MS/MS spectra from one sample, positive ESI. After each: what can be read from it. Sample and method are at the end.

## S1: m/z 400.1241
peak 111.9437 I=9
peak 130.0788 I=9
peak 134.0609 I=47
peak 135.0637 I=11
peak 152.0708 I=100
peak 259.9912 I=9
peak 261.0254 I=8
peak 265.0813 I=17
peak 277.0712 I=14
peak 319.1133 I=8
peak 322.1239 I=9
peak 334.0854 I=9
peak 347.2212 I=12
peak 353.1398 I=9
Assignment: Tentative composition C17H22NO10+. (p = 0.65). Observed at 2.9 min.
Assigned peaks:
- 134.0609 C8H8NO+
- 152.0708 C8H10NO2+
- 277.0712 C14H13O6+

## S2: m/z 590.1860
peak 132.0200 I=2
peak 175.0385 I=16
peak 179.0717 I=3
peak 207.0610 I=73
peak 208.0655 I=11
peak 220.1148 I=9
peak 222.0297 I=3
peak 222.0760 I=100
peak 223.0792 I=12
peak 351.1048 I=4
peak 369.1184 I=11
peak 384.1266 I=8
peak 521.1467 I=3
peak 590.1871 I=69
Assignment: Likely formula C28H31NO13 ([M+H]+, ion C28H32NO13+). This scan alone may not settle the call. (p = 0.81). Observed at 2.9 min.
Assigned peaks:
- 175.0385 C10H7O3+
- 222.0760 C11H12NO4+
- 369.1184 C17H21O9+
- 590.1871 precursor

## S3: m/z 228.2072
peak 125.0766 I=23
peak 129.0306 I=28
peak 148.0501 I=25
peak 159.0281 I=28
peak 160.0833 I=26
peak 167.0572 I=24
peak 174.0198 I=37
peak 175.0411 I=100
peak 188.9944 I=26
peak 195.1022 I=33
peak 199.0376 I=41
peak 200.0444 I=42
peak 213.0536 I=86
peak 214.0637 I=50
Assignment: No formula scored well. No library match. Observed at 2.9 min.

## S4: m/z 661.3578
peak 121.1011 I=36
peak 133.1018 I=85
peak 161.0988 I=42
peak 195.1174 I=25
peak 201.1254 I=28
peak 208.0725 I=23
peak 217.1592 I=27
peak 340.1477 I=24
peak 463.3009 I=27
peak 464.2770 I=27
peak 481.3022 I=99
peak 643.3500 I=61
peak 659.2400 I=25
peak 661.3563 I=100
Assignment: Tentative composition C36H53O11+. Observed at 3.1 min.

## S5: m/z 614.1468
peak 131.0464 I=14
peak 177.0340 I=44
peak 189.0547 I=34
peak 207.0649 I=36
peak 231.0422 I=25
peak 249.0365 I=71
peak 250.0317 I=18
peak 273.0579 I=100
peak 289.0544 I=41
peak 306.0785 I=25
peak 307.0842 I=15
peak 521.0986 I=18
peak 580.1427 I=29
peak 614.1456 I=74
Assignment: Tentative formulas, best first: C31H31NNaO7P2+ 0.10. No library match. Observed at 3.2 min.

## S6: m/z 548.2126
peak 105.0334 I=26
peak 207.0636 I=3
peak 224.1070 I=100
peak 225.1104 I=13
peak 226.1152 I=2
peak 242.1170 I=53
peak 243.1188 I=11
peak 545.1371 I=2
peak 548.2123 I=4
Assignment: Tentative composition C27H34NO11+. This scan alone may not settle the call. (p = 0.81). Observed at 3.1 min.
Ranked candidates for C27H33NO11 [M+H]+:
- 0.12 C=Cc1ccc(C=Nc2ccc(OC3OC(CO)C(OC4OC(CO)C(O)C(O)C4O)C(O)C3O)cc2)cc1
- 0.88 something else
Assigned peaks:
- 105.0334 C7H5O+
- 224.1070 C15H14NO+
- 242.1170 C15H16NO2+

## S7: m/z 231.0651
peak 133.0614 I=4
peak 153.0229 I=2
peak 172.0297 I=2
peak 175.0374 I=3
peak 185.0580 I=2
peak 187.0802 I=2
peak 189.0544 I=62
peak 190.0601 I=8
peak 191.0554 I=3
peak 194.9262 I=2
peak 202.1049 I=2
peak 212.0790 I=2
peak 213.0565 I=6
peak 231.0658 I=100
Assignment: Ion formula C13H11O4+; adduct and structure open. This scan alone may not settle the call. (p = 0.94). Observed at 3.0 min.
Assigned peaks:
- 189.0544 C11H9O3+
- 231.0658 precursor

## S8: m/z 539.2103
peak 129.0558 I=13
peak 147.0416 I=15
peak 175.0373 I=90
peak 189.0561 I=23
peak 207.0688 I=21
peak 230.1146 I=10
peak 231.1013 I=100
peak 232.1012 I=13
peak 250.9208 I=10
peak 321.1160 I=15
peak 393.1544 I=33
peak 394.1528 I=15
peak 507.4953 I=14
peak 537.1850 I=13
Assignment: Tentative composition C24H36NaO12+. (p = 0.84). Observed at 2.9 min.
Assigned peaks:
- 147.0416 C7H8NaO2+
- 175.0373 C8H8NaO3+
- 231.1013 C14H15O3+
- 321.1160 C11H22NaO9+
- 393.1544 C20H25O8+

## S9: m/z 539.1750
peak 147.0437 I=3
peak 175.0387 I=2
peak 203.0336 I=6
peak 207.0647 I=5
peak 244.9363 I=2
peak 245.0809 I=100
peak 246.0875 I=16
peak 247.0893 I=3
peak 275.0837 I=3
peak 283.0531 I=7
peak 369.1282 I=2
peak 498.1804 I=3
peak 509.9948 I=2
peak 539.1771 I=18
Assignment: Tentative composition C25H31O13+. (p = 0.84). Observed at 3.1 min.
Assigned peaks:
- 203.0336 C11H7O4+
- 207.0647 C11H11O4+
- 245.0809 C14H13O4+
- 539.1771 precursor

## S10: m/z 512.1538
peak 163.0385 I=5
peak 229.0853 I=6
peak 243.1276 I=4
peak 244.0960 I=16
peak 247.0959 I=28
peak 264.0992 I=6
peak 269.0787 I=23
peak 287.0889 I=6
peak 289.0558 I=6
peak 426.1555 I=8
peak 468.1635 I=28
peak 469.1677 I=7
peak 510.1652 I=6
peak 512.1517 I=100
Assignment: Likely formula C24H27NO10 ([M+Na]+, ion C24H27NNaO10+). This scan alone may not settle the call. (p = 0.72). Observed at 3.1 min.
Assigned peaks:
- 163.0385 C9H7O3+
- 229.0853 C14H13O3+
- 244.0960 C14H14NO3+
- 247.0959 C14H15O4+
- 264.0992 C15H15NNaO2+
- 269.0787 C14H14NaO4+
- 287.0889 C14H16NaO5+
- 289.0558 C11H13O9+
- 426.1555 C23H24NO7+
- 468.1635 C23H27NNaO8+
- 512.1517 precursor

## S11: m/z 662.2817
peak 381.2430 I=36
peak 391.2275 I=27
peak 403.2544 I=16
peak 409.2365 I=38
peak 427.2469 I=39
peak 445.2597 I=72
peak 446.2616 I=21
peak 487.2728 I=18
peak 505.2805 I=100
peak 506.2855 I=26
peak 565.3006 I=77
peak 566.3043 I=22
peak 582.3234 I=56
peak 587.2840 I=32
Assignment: Likely formula C30H44O13S ([M+NH4]+, ion C30H48NO13S+). (p = 0.70). Observed at 3.2 min.
Assigned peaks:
- 381.2430 C25H33O3+
- 403.2544 C24H37NO2S+•
- 427.2469 C26H35O5+
- 445.2597 C26H37O6+
- 487.2728 C25H43O7S+
- 505.2805 C28H41O8+
- 565.3006 C30H45O10+

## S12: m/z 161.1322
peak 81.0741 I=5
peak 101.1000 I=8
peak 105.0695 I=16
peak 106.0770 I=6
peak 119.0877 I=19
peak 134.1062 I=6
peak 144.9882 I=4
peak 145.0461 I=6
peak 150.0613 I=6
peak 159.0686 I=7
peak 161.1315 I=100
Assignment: Ion formula C12H17+; adduct and structure open. This scan alone may not settle the call. Observed at 3.0 min.

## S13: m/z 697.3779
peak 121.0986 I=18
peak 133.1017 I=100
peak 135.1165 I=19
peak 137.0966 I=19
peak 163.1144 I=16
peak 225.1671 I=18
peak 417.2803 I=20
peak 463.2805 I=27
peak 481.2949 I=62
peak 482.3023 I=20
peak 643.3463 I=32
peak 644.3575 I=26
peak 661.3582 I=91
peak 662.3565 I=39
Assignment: Tentative composition C36H57O13+. This scan alone may not settle the call. Observed at 3.1 min.

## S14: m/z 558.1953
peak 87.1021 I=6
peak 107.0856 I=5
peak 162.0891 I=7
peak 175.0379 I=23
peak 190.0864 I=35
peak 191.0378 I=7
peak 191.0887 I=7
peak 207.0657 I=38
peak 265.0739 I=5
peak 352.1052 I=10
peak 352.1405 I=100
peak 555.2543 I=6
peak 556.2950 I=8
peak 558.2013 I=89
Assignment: Low-mass fragments fit 107.0856 C8H11+. No formula scored well. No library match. Observed at 3.0 min.

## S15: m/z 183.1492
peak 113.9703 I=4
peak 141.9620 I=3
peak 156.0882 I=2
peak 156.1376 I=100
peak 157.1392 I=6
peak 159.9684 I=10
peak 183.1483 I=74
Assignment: Likely formula C10H18N2O ([M+H]+, ion C10H19N2O+). This scan alone may not settle the call. (p = 0.91). Observed at 2.9 min.
Assigned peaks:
- 156.1376 C9H18NO+
- 183.1483 precursor

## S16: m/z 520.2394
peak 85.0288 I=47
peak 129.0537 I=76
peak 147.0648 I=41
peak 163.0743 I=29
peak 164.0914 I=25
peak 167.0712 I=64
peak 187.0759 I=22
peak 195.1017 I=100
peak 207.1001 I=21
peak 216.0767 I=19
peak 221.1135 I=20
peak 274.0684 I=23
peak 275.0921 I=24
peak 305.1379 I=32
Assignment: Ion formula C23H38NO12+; adduct and structure open. This scan alone may not settle the call. (p = 0.97). Observed at 3.0 min.
Assigned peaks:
- 85.0288 C4H5O2+
- 129.0537 C6H9O3+
- 147.0648 C6H11O4+
- 164.0914 C6H14NO4+
- 167.0712 C9H11O3+
- 187.0759 C12H11O2+
- 195.1017 C11H15O3+
- 274.0684 C11H14O8+•
- 275.0921 C15H15O5+

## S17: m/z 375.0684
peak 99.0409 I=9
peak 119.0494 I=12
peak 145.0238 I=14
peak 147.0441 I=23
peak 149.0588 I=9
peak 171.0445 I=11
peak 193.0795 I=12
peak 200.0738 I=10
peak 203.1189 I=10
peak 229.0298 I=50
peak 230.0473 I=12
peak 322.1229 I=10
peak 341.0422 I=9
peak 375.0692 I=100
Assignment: Tentative composition C16H16NaO9+. This scan alone may not settle the call. Observed at 2.9 min.

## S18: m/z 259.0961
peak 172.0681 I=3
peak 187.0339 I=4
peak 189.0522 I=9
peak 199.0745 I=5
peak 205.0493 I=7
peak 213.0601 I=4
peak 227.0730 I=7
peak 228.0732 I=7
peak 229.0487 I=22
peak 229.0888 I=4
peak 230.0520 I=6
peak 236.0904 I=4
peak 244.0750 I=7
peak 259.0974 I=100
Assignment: Tentative composition C15H15O4+. Observed at 3.2 min.

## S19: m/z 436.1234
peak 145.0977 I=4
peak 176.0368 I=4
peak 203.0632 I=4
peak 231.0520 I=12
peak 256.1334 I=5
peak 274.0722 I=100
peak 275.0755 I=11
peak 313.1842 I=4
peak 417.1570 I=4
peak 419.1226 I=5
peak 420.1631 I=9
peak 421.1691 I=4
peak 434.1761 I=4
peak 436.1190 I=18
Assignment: Tentative composition C20H22NO10+. This scan alone may not settle the call. Observed at 3.1 min.

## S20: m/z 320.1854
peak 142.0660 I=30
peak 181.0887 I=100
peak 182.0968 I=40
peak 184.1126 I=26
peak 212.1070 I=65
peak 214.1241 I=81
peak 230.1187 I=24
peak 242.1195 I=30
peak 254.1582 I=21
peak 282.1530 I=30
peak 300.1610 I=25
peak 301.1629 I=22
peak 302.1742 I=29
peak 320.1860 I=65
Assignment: Tentative composition C18H26NO4+. This scan alone may not settle the call. Observed at 3.1 min.

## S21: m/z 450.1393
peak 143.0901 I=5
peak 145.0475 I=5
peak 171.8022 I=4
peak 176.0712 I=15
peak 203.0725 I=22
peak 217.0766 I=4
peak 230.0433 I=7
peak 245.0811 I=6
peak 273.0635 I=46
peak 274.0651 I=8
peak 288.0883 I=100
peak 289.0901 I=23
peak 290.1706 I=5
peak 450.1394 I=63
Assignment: Tentative composition C21H24NO10+. This scan alone may not settle the call. Observed at 3.2 min.

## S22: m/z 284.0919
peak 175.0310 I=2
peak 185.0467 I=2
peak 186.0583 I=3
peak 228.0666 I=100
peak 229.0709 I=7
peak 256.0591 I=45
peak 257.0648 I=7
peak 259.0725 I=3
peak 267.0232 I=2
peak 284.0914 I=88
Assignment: Tentative composition C16H14NO4+. This scan alone may not settle the call. (p = 0.81). Observed at 3.0 min.
Assigned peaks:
- 228.0666 C13H10NO3+
- 284.0914 precursor

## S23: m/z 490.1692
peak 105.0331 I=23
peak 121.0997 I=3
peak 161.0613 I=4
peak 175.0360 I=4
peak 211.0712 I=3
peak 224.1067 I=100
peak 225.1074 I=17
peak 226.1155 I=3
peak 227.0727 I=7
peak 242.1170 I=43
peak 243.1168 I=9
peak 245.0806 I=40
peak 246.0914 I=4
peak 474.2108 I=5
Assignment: Likely formula C24H27NO10 ([M+H]+, ion C24H28NO10+). (p = 0.77). Observed at 3.1 min.
Ranked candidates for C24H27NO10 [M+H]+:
- 0.22 O=C(O)CC(=O)OCC1OC(OC(CNC(=O)c2ccccc2)c2ccccc2)C(O)C(O)C1O (in silico)
- 0.78 something else
Assigned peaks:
- 105.0331 C7H5O+
- 224.1067 C15H14NO+
- 242.1170 C15H16NO2+
- 243.1168 C19H15+
- 245.0806 C14H13O4+

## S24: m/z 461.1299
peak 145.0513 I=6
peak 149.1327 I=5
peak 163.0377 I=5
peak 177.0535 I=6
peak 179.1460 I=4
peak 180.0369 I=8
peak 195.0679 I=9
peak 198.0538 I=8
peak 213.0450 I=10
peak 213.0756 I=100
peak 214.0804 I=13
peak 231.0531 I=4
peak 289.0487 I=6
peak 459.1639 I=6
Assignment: Likely formula C19H24O13 ([M+H]+, ion C19H25O13+). This scan alone may not settle the call. (p = 0.89). Observed at 2.9 min.
Assigned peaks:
- 149.1327 C11H17+
- 213.0756 C10H13O5+

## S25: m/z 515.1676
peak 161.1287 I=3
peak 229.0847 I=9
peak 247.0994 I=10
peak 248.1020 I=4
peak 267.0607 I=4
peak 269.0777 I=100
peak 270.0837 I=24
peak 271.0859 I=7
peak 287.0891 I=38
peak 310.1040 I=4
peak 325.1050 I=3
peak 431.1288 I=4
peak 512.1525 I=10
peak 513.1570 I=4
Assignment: Tentative composition C28H28NaO8+. This scan alone may not settle the call. (p = 0.82). Observed at 3.2 min.
Assigned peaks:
- 269.0777 C14H14NaO4+
- 287.0891 C14H16NaO5+

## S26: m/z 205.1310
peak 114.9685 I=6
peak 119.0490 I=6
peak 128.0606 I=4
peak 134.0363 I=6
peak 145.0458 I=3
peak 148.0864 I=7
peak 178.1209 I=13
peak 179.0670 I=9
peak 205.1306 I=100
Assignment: Ion formula C10H18N2NaO+; adduct and structure open. This scan alone may not settle the call. Observed at 2.9 min.

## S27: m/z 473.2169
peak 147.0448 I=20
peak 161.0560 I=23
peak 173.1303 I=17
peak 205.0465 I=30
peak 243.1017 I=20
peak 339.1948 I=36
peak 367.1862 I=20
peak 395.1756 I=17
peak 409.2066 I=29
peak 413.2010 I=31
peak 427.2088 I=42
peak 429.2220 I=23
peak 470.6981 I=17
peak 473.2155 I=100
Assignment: Tentative composition C26H33O8+. This scan alone may not settle the call. Observed at 3.1 min.

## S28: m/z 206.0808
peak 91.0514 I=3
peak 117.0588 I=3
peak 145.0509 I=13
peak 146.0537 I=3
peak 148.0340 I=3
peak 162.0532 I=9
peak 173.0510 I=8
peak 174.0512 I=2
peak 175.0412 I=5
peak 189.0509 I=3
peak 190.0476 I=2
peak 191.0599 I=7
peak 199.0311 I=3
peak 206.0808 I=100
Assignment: Tentative composition C11H12NO3+. This scan alone may not settle the call. Observed at 3.2 min.

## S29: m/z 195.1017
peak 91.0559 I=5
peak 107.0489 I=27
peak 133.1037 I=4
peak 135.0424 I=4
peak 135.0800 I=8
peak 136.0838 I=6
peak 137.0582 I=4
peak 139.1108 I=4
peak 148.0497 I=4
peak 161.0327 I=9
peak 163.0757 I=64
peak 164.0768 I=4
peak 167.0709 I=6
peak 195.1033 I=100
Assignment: Losses from the precursor: CH4O to 163.0757, C2H4O2 to 135.0800. Low-mass fragments fit 135.0800 C9H11O+, 107.0489 C7H7O+. Tentative formulas, best first: C11H15O3+ 0.20. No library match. Observed at 3.0 min.

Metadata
Sample origin: Citrus sinensis
MS platform: maXis 4G
Preparation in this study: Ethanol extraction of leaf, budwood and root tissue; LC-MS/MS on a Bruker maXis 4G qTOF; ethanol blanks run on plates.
Sample: material: Roots; extract: ethanol; genotype: rootstock Swingle; setting: orchard grove; disease rating: 1; strain: Hamlin scion; health: Survivor
Project: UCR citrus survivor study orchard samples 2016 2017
